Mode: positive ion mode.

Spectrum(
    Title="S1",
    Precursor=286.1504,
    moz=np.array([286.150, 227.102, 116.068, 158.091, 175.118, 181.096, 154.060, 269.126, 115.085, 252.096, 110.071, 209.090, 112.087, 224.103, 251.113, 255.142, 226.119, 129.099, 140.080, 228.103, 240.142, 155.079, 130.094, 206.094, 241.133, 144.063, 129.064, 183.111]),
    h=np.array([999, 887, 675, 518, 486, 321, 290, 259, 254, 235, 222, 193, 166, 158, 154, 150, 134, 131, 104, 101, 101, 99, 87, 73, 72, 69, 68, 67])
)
Likely formula C11H19N5O4 ([M+H]+, ion C11H20N5O4+). Retention 1.1 min.
Assigned peaks: 286.150 = C11H20N5O4+ (precursor); 240.142 = C10H18N5O2+ (loss of CH2O2); 227.102 = C10H15N2O4+ (loss of CH5N3); 209.090 = C10H13N2O3+ (loss of CH7N3O); 183.111 = C9H15N2O2+; 181.096 = C9H13N2O2+; 175.118 = C6H15N4O2+; 158.091 = C6H12N3O2+; 155.079 = C7H11N2O2+; 154.060 = C6H8N3O2+; 140.080 = C6H10N3O+; 129.064 = C5H9N2O2+; 115.085 = C5H11N2O+; 112.087 = C5H10N3+; 110.071 = C5H8N3+
Candidates for C11H19N5O4 [M+H]+, with the chance of each: NC(N)=NCCCC(NC(=O)C1CCC(=O)N1)C(=O)O: 20%; other: 80%

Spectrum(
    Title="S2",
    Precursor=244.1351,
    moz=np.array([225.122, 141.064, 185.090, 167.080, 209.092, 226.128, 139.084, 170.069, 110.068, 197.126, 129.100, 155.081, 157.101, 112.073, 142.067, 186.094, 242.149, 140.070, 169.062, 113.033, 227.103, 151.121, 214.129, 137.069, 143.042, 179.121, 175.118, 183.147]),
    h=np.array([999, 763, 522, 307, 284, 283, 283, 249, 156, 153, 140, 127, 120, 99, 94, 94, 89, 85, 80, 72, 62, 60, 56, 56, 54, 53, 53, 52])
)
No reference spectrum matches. Formula: undetermined. By mass alone: 140.070 C7H10NO2+. Retention 1.0 min.

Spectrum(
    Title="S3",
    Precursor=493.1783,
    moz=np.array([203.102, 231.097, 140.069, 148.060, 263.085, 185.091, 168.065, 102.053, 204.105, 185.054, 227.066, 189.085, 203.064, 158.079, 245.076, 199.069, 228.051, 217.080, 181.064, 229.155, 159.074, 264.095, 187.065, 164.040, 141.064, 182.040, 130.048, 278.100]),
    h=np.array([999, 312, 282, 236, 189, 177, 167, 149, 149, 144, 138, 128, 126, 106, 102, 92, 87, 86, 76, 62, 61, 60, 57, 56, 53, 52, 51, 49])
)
Likely formula C18H28N4O12 ([M+H]+, ion C18H29N4O12+). Class: Polypeptides. Retention 1.4 min.
Assigned peaks: 278.100 = C14H16NO5+; 264.095 = C12H14N3O4+; 263.085 = C9H15N2O7+; 245.076 = C12H11N3O3+•; 231.097 = C9H15N2O5+; 227.066 = C12H9N3O2+•; 217.080 = C8H13N2O5+; 203.102 = C8H15N2O4+; 203.064 = C7H11N2O5+; 199.069 = C8H11N2O4+; 189.085 = C7H13N2O4+; 185.091 = C8H13N2O3+; 185.054 = C7H9N2O4+; 181.064 = C13H9O+; 159.074 = C6H11N2O3+; 158.079 = C7H12NO3+; 148.060 = C5H10NO4+; 141.064 = C6H9N2O2+; 140.069 = C7H10NO2+; 130.048 = C5H8NO3+; 102.053 = C4H8NO2+
Candidates for C18H28N4O12 [M+H]+, with the chance of each: CC(O)C(N)C(=O)NC(CCC(=O)O)C(=O)NC(CC(=O)O)C(=O)NC(CCC(=O)O)C(=O)O (in silico): 12%; other: 88%

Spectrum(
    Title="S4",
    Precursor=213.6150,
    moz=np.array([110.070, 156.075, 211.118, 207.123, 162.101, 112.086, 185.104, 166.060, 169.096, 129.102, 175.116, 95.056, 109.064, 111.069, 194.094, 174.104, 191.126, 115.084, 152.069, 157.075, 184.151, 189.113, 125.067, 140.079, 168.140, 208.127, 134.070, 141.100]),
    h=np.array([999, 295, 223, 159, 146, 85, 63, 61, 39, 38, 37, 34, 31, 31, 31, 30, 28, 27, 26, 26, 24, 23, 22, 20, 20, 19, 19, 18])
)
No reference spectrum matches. Formula: undetermined. Retention 0.8 min.

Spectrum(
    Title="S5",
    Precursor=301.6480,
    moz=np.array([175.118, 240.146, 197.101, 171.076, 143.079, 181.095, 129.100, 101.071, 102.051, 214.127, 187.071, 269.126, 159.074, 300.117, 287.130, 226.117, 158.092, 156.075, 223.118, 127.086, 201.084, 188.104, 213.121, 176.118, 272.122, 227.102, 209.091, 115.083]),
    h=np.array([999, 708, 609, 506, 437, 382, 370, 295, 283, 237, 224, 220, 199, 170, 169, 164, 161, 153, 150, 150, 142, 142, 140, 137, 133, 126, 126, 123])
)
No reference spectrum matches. Formula: undetermined. By mass alone: 101.071 C4H9N2O+. Retention 1.0 min.

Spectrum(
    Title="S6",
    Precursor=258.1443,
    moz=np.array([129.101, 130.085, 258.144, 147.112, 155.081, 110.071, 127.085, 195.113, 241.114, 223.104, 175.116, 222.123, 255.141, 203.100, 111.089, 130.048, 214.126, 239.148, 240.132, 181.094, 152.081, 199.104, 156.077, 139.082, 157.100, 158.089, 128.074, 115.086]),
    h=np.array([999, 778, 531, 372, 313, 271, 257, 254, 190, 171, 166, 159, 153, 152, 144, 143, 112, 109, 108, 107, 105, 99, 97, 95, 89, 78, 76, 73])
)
Likely formula C11H19N3O4 ([M+H]+, ion C11H20N3O4+). Retention 1.0 min.
Assigned peaks: 258.144 = C11H20N3O4+ (precursor); 240.132 = C11H18N3O3+ (loss of H2O); 223.104 = C11H15N2O3+ (loss of H2O + NH3); 222.123 = C11H16N3O2+ (loss of 2 H2O); 203.100 = C8H15N2O4+ (loss of C3H5N); 155.081 = C7H11N2O2+; 152.081 = C7H10N3O+; 147.112 = C6H15N2O2+; 130.085 = C6H12NO2+; 130.048 = C5H8NO3+; 129.101 = C6H13N2O+; 127.085 = C6H11N2O+; 115.086 = C5H11N2O+; 110.071 = C5H8N3+

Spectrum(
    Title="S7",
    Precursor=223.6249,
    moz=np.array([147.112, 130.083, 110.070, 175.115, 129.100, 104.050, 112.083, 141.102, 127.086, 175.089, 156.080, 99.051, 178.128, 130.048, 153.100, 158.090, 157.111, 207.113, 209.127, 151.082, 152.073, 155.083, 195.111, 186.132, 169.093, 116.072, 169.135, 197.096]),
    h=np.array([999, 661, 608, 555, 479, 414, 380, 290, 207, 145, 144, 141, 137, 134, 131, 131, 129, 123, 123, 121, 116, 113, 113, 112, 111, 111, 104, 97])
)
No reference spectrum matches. Formula: undetermined. Retention 1.1 min.

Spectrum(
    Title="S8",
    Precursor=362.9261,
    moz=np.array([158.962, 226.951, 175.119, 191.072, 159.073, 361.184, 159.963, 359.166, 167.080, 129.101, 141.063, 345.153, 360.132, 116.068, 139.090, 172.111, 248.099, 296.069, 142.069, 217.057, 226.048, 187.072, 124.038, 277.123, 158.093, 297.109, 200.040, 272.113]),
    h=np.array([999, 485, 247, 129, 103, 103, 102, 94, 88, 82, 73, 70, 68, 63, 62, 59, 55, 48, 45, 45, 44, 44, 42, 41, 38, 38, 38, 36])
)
Likely salt cluster ion: C5HO6F6Na4+. A better scan would help confirm this. Retention 0.9 min.

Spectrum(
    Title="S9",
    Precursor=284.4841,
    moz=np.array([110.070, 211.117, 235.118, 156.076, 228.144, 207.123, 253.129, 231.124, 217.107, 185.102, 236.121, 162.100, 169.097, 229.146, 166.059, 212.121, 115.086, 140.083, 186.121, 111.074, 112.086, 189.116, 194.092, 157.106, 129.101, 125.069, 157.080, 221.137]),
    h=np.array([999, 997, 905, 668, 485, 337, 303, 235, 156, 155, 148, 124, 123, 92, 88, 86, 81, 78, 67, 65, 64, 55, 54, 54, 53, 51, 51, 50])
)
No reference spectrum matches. Formula: undetermined. Retention 0.8 min.

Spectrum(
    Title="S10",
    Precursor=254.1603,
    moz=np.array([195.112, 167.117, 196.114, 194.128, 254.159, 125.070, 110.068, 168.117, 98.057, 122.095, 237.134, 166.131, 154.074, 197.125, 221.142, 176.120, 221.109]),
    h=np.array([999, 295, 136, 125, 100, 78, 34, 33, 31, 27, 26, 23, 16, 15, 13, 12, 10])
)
[M+H]+ of C11H19N5O2; a weak lead is Verpacamide A, NC(N)=NCCCC1NC(=O)C2CCCN2C1=O or something close to it. Retention 1.3 min.
Assigned peaks: 254.159 = C11H20N5O2+ (precursor); 195.112 = C10H15N2O2+ (loss of CH5N3); 194.128 = C10H16N3O+ (loss of CH4N2O); 167.117 = C9H15N2O+ (loss of C2H5N3O); 125.070 = C6H9N2O+
Candidates for C11H19N5O2 [M+H]+, with the chance of each: Verpacamide A, NC(N)=NCCCC1NC(=O)C2CCCN2C1=O: 58%; other: 42%

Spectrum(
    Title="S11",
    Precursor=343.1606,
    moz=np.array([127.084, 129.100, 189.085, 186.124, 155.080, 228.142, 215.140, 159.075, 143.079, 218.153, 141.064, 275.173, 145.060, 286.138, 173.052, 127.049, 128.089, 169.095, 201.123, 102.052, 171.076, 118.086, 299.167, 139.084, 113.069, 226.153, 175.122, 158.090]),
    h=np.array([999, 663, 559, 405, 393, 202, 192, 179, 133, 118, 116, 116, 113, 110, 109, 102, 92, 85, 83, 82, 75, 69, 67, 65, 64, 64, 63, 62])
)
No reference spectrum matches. Formula: undetermined. By mass alone: 159.075 C6H11N2O3+, 158.090 C6H12N3O2+, 127.049 C5H7N2O2+, 118.086 C5H12NO2+. Retention 1.1 min.

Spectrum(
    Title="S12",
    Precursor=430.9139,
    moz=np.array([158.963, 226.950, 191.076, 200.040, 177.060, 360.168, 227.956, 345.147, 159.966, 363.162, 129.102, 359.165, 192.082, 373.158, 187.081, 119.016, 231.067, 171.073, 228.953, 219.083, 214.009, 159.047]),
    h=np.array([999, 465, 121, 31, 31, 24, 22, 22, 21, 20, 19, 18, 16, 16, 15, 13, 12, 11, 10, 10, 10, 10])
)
Likely salt cluster ion: C6O6F9Na4+. Retention 0.9 min.

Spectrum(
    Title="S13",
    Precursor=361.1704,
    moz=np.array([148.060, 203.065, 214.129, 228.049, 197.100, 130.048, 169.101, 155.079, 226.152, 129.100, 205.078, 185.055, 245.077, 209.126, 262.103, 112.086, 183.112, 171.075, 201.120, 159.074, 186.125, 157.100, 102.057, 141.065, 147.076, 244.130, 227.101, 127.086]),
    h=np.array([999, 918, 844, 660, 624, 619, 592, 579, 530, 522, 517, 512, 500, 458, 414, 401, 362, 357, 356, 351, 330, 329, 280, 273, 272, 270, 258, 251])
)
Likely formula C14H24N4O7 ([M+H]+, ion C14H25N4O7+). Retention 1.2 min.
Assigned peaks: 245.077 = C12H11N3O3+•; 228.049 = C9H10NO6+; 227.101 = C10H15N2O4+; 209.126 = C11H17N2O2+; 203.065 = C7H11N2O5+; 197.100 = C7H17O6+; 183.112 = C9H15N2O2+; 171.075 = C7H11N2O3+; 159.074 = C6H11N2O3+; 157.100 = C12H13+; 148.060 = C5H10NO4+; 147.076 = C5H11N2O3+; 141.065 = C6H9N2O2+; 130.048 = C5H8NO3+; 129.100 = C6H13N2O+; 127.086 = C6H11N2O+; 112.086 = C5H10N3+
Candidates for C14H24N4O7 [M+H]+, with the chance of each: Val-Asn-Glu, CC(C)C(N)C(=O)NC(CC(N)=O)C(=O)NC(CCC(=O)O)C(=O)O: 51%; Val-Asp-Gln, CC(C)C(N)C(=O)NC(CC(=O)O)C(=O)NC(CCC(N)=O)C(=O)O: 6%; other: 43%

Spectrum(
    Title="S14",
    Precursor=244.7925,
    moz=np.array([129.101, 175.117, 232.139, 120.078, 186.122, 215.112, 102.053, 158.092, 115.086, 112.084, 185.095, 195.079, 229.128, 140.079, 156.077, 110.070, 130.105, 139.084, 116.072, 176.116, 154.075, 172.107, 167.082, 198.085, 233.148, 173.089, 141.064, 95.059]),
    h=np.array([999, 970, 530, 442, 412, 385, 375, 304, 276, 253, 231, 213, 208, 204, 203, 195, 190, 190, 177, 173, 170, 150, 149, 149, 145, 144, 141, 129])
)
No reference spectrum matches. Formula: undetermined. Retention 0.8 min.

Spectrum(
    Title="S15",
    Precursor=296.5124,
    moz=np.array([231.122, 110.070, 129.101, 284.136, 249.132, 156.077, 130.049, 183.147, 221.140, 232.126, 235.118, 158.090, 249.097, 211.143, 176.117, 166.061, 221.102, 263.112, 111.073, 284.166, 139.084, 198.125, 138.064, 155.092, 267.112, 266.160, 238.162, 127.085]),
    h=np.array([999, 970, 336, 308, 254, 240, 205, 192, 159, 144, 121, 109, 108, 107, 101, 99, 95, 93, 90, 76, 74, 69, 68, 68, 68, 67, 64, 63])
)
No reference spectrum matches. Formula: undetermined. Retention 0.8 min.

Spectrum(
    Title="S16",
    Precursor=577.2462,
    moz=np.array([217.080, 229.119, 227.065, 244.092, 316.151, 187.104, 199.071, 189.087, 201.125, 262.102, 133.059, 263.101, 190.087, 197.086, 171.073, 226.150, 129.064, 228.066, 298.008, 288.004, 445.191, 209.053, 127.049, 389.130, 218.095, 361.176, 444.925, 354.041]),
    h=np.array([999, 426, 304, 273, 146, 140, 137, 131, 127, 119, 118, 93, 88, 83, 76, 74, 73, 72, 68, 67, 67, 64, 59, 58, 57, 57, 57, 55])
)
Likely formula C22H36N6O12 ([M+H]+, ion C22H37N6O12+). A better scan would help confirm this. Retention 1.5 min.
Assigned peaks: 389.130 = C19H21N2O7+; 354.041 = C9H12N3O12+; 262.102 = C9H16N3O6+; 229.119 = C15H17O2+; 226.150 = C6H20N5O4+; 218.095 = C16H12N+; 217.080 = C8H13N2O5+; 209.053 = C9H9N2O4+; 201.125 = C14H17O+; 199.071 = C9H7N6+; 197.086 = C4H13N4O5+; 189.087 = C8H9N6+; 133.059 = C4H9N2O3+; 129.064 = C5H9N2O2+; 127.049 = C5H7N2O2+

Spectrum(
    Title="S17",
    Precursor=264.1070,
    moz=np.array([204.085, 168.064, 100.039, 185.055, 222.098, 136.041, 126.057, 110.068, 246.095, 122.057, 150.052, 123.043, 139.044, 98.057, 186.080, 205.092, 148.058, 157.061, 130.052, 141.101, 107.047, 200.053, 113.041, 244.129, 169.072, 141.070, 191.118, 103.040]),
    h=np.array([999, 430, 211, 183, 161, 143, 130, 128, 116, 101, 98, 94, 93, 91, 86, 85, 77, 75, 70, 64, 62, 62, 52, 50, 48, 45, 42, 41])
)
Likely formula C10H17NO7 ([M+H]+, ion C10H18NO7+). A better scan would help confirm this. Retention 1.4 min.
Assigned peaks: 246.095 = C10H16NO6+ (loss of H2O); 204.085 = C8H14NO5+ (loss of C2H4O2); 200.053 = C8H10NO5+ (loss of C2H8O2); 168.064 = C8H10NO3+ (loss of C2H8O4); 148.058 = C5H10NO4+; 123.043 = C7H7O2+; 100.039 = C4H6NO2+

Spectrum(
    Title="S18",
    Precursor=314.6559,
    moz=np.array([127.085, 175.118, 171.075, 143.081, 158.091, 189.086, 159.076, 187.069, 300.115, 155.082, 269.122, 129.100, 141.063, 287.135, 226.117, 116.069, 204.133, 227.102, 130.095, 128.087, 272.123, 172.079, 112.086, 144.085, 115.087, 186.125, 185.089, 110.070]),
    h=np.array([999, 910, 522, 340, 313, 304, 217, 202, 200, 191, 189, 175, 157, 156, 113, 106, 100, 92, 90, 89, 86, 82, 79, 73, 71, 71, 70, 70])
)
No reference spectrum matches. Formula: undetermined. Retention 1.0 min.

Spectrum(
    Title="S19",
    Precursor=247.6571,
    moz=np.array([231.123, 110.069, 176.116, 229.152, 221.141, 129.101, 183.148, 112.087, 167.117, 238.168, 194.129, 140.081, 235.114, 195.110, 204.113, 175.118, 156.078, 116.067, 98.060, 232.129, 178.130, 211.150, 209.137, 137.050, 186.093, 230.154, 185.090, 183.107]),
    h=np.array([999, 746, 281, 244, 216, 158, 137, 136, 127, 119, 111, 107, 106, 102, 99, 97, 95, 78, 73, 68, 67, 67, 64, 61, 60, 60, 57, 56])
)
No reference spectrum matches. Formula: undetermined. Retention 1.4 min.

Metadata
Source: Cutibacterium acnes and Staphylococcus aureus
Acquired on: maXis
Medium: BHI liquid medium
Material: culture supernatant XAD16 extract
Method: C18 reversed phase, ESI positive, maXis Q-TOF
Treatment: coculture
Strain: KPA171202 and JE2
Setting: anaerobic culture
Title: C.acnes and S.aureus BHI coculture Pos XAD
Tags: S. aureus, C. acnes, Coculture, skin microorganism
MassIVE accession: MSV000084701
